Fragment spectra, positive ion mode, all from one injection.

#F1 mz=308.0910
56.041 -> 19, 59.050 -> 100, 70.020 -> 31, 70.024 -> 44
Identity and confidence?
Best ion formula, uncertain: C16H15NNaO4+. Another ion of the same compound would help confirm this. Confidence 0.66. RT 347 s.
Annotated peaks: 59.050: C3H7O+

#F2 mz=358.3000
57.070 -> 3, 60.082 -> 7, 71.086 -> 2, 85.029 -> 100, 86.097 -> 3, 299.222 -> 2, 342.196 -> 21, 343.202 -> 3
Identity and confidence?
Fragments with one fitting formula: 85.029 C4H5O2+, 60.082 C3H10N+. RT 347 s.

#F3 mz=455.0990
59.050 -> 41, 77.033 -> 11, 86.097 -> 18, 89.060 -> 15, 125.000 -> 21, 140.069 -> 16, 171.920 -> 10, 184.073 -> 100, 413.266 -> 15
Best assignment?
Fragments with one fitting formula: 89.060 C4H9O2+, 86.097 C5H12N+, 59.050 C3H7O+. RT 348 s.

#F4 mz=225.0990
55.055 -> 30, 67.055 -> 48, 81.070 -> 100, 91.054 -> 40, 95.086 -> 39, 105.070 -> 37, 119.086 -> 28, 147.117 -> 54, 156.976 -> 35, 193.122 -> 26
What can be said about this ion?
Fragments with one fitting formula: 119.086 C9H11+, 105.070 C8H9+, 95.086 C7H11+, 91.054 C7H7+, 81.070 C6H9+, 67.055 C5H7+, 55.055 C4H7+. RT 348 s.

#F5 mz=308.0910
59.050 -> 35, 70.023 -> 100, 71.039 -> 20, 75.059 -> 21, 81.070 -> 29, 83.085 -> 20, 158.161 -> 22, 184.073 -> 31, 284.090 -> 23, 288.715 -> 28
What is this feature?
Fragments with one fitting formula: 83.085 C6H11+, 81.070 C6H9+, 59.050 C3H7O+. RT 348 s.

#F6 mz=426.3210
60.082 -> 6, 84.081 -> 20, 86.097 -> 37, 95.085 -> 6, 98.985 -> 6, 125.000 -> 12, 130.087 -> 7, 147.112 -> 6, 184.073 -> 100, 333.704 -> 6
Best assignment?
Fragments with one fitting formula: 147.112 C6H15N2O2+, 86.097 C5H12N+, 84.081 C5H10N+, 60.082 C3H10N+. RT 349 s.

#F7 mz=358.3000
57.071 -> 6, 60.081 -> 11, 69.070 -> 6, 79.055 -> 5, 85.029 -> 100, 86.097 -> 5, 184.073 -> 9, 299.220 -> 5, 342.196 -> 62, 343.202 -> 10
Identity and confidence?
Fragments with one fitting formula: 86.097 C5H12N+, 85.029 C4H5O2+, 79.055 C6H7+, 69.070 C5H9+, 60.081 C3H10N+, 57.071 C4H9+. RT 349 s.

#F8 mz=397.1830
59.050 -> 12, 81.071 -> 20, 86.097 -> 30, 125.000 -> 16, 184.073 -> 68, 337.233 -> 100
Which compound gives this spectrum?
Fragments with one fitting formula: 86.097 C5H12N+, 81.071 C6H9+, 59.050 C3H7O+. RT 349 s.

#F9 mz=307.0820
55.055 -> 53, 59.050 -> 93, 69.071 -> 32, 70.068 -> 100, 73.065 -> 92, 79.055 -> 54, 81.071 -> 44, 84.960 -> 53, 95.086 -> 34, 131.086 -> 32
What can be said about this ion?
Fragments with one fitting formula: 131.086 C10H11+, 95.086 C7H11+, 81.071 C6H9+, 79.055 C6H7+, 69.071 C5H9+, 59.050 C3H7O+, 55.055 C4H7+. RT 350 s.

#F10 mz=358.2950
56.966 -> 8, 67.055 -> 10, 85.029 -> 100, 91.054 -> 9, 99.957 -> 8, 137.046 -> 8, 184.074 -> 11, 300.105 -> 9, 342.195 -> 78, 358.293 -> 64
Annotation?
Ion formula C20H40NO4+; adduct and structure open. Likely class: Fatty Acyls. A better scan would help confirm this. Confidence 0.94. RT 350 s.
Annotated peaks: 67.055: C5H7+; 85.029: C4H5O2+; 91.054: C7H7+; 358.293: C20H40NO4+ (precursor)

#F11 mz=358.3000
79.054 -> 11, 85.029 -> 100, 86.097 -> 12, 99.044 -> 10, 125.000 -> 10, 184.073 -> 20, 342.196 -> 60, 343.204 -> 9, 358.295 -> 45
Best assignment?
Fragments with one fitting formula: 86.097 C5H12N+, 85.029 C4H5O2+, 79.054 C6H7+. RT 351 s.

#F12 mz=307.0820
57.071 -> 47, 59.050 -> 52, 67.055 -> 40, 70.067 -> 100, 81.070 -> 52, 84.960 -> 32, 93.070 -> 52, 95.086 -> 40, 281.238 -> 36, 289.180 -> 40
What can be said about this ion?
Fragments with one fitting formula: 95.086 C7H11+, 93.070 C7H9+, 81.070 C6H9+, 67.055 C5H7+, 59.050 C3H7O+, 57.071 C4H9+. RT 351 s.

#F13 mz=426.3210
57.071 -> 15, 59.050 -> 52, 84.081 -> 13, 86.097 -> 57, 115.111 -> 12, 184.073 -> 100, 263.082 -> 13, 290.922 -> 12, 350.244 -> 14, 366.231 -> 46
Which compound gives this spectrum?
Fragments with one fitting formula: 86.097 C5H12N+, 84.081 C5H10N+, 59.050 C3H7O+, 57.071 C4H9+. RT 352 s.

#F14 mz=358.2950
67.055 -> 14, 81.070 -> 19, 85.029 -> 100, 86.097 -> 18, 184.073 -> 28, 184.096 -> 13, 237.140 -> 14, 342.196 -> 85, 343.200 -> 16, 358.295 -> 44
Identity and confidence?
Ion formula C20H40NO4+; adduct and structure open. A better scan would help confirm this. RT 352 s.

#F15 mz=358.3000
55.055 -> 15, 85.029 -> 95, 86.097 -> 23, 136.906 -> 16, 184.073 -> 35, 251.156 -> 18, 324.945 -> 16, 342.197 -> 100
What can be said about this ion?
Fragments with one fitting formula: 86.097 C5H12N+, 85.029 C4H5O2+, 55.055 C4H7+. RT 352 s.

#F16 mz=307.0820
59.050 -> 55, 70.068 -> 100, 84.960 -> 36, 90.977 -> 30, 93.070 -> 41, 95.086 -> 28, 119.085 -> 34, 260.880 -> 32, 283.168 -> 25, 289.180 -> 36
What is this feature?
Fragments with one fitting formula: 95.086 C7H11+, 93.070 C7H9+, 59.050 C3H7O+. RT 353 s.

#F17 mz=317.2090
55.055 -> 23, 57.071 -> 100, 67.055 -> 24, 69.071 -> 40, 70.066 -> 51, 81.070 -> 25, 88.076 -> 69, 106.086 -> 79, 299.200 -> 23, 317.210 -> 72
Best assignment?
Ranked ion formulas (unconfirmed): C15H29N2O5+ (89% of fragment height). Top candidate: [M+H]+ of C15H28N2O5. Under C15H29N2O5+: fragments: 299.200 C15H27N2O4+, 106.086 C4H12NO2+, 88.076 C4H10NO+, 81.070 C6H9+, 70.066 C4H8N+, 69.071 C5H9+, 67.055 C5H7+, 57.071 C4H9+, 55.055 C4H7+. Mass differences fit H2O to 299.200. RT 353 s.

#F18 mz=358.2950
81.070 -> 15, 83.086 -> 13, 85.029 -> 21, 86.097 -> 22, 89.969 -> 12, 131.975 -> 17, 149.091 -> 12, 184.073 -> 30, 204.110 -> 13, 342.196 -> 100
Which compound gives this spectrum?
Fragments with one fitting formula: 86.097 C5H12N+, 85.029 C4H5O2+, 83.086 C6H11+, 81.070 C6H9+. RT 353 s.

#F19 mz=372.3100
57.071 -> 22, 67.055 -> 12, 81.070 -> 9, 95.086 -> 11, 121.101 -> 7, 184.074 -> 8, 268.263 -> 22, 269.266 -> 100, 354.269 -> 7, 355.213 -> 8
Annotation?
Best ion formula, uncertain: C21H42NO4+. A better scan would help confirm this. RT 353 s.

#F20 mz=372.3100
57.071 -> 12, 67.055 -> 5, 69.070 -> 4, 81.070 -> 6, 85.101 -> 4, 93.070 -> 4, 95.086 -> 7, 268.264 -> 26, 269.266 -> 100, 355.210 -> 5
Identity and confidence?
Best ion formula, uncertain: C21H42NO4+. A better scan would help confirm this. RT 354 s.

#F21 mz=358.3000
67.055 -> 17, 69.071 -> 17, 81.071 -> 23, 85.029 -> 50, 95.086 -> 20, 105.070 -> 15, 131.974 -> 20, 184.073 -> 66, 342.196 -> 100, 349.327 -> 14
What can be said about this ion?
Fragments with one fitting formula: 105.070 C8H9+, 95.086 C7H11+, 85.029 C4H5O2+, 81.071 C6H9+, 69.071 C5H9+, 67.055 C5H7+. RT 354 s.

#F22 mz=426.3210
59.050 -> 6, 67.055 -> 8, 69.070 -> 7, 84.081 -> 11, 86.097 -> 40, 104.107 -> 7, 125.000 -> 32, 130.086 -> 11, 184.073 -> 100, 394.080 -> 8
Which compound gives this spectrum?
Fragments with one fitting formula: 104.107 C5H14NO+, 86.097 C5H12N+, 84.081 C5H10N+, 69.070 C5H9+, 67.055 C5H7+, 59.050 C3H7O+. RT 355 s.

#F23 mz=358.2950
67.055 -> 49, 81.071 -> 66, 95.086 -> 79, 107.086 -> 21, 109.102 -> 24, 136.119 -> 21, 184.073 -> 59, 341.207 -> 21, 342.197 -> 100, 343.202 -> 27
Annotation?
Fragments with one fitting formula: 109.102 C8H13+, 107.086 C8H11+, 95.086 C7H11+, 81.071 C6H9+, 67.055 C5H7+. RT 355 s.

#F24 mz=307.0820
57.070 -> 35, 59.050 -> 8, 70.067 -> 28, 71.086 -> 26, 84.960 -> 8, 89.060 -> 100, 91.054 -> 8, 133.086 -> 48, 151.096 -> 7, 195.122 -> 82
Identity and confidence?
Fragments with one fitting formula: 91.054 C7H7+, 89.060 C4H9O2+, 71.086 C5H11+, 70.067 C4H8N+, 59.050 C3H7O+, 57.070 C4H9+. RT 356 s.

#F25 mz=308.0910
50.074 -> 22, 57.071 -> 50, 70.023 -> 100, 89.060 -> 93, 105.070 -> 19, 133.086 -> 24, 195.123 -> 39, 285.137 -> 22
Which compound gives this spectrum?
Best ion formula, uncertain: C16H15NNaO4+. Another ion of the same compound would help confirm this. RT 356 s.

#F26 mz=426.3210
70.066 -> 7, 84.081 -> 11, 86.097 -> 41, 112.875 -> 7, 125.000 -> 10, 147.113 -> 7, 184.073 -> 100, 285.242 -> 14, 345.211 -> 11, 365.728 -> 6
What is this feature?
Fragments with one fitting formula: 86.097 C5H12N+, 84.081 C5H10N+, 70.066 C4H8N+. RT 356 s.

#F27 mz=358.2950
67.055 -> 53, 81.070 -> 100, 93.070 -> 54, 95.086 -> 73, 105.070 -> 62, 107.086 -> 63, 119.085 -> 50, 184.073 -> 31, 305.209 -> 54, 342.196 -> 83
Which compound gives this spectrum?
Fragments with one fitting formula: 107.086 C8H11+, 95.086 C7H11+, 93.070 C7H9+, 81.070 C6H9+, 67.055 C5H7+. RT 356 s.

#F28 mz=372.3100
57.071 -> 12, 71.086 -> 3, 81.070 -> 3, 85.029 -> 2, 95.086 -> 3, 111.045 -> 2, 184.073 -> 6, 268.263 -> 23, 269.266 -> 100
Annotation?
Best ion formula, uncertain: C21H42NO4+. A better scan would help confirm this. RT 356 s.

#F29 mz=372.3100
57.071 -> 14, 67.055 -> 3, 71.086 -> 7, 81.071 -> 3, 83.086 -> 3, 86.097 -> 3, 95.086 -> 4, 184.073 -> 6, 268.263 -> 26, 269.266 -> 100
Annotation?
Best ion formula, uncertain: C21H42NO4+. A better scan would help confirm this. RT 357 s.

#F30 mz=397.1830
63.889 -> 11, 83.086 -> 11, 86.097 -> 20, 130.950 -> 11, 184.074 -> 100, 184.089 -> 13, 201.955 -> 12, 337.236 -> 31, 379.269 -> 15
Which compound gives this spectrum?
Fragments with one fitting formula: 86.097 C5H12N+, 83.086 C6H11+. RT 357 s.

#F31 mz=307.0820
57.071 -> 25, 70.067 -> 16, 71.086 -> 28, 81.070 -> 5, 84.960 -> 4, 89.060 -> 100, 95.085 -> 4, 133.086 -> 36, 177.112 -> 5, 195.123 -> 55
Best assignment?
Fragments with one fitting formula: 89.060 C4H9O2+, 81.070 C6H9+, 71.086 C5H11+, 57.071 C4H9+. RT 357 s.

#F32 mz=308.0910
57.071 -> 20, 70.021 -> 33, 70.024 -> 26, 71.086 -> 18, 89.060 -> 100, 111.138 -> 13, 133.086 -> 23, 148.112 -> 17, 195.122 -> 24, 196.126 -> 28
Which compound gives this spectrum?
Best ion formula, uncertain: C16H15NNaO4+. Another ion of the same compound would help confirm this. RT 357 s.

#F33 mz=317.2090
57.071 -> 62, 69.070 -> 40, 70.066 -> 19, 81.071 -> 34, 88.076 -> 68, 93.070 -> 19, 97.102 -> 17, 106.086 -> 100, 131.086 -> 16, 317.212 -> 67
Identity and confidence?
Ranked ion formulas (unconfirmed): C15H29N2O5+ (85% of fragment height). Fragments with one fitting formula: 131.086 C10H11+, 106.086 C4H12NO2+, 97.102 C7H13+, 93.070 C7H9+, 88.076 C4H10NO+, 81.071 C6H9+, 70.066 C4H8N+, 69.070 C5H9+, 57.071 C4H9+. RT 358 s.

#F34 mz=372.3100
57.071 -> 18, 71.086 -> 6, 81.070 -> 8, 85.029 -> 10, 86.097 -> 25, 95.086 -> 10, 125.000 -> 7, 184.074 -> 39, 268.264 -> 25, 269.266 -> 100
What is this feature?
Fragments with one fitting formula: 95.086 C7H11+, 86.097 C5H12N+, 85.029 C4H5O2+, 81.070 C6H9+, 71.086 C5H11+, 57.071 C4H9+. RT 358 s.

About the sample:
Mass spectrometer: Q Exactive
Preparation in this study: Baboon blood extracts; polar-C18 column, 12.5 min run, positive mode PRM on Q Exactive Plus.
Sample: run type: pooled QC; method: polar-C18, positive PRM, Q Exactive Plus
Title: Massive UTEP BB Pos PRM 04192019
